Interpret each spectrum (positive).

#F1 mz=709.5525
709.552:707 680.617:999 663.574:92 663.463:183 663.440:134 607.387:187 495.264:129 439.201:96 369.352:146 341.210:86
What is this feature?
Ion formula probably C47H74NaO3+. A better scan would help confirm this. Some main peaks are unassigned, so the spectrum may be mixed. It comes off at 9.6 min.

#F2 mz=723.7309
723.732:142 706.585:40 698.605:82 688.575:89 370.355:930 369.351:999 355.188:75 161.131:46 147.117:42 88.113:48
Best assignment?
Tentative formulas, best first: C46H95N2O3+, score 0.14. It comes off at 8.8 min.

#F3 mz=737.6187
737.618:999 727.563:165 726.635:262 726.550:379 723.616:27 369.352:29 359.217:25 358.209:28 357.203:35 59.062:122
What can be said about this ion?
Ion formula probably C47H81N2O4+. Another ion of the same compound would help confirm this. It comes off at 8.8 min.

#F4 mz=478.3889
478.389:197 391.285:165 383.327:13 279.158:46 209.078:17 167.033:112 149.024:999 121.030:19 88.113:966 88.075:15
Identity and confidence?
Ion formula probably C29H52NO4+. It comes off at 9.0 min.
Fragment ions: 88.113 C5H14N+ | 149.024 C8H5O3+ | 167.033 C8H7O4+ | 279.158 C16H23O4+ | 391.285 C24H39O4+ (C5H13N lost) | 478.389 C29H52NO4+ precursor

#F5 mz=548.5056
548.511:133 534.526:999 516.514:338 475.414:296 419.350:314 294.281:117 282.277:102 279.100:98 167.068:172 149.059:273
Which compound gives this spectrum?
Ion C35H66NO3+, likely [M+NH4]+ of C35H62O3; structure open. It comes off at 8.6 min.

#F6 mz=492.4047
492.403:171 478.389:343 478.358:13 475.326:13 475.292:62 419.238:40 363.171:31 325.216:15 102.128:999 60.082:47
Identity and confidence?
Ion formula probably C30H54NO4+. It comes off at 9.5 min.
Fragment ions: 102.128 C6H16N+ | 478.389 C29H52NO4+ (CH2 lost) | 492.403 C30H54NO4+ precursor

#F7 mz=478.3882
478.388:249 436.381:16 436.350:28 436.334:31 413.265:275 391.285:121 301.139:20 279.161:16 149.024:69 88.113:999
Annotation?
Ion formula probably C29H52NO4+. A better scan would help confirm this. It comes off at 8.6 min.
Fragment ions: 88.113 C5H14N+ | 149.024 C8H5O3+ | 391.285 C24H39O4+ (C5H13N lost) | 478.388 C29H52NO4+ precursor

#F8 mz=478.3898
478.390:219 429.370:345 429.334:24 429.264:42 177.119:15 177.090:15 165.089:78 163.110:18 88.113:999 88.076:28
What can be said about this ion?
Ion formula probably C29H52NO4+. It comes off at 8.5 min.
Fragment ions: 88.113 C5H14N+ | 478.390 C29H52NO4+ precursor

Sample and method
Species: Mus musculus
Time: 10 months
Material: plasma
Treatment: maternal control diet, no BPA
Project: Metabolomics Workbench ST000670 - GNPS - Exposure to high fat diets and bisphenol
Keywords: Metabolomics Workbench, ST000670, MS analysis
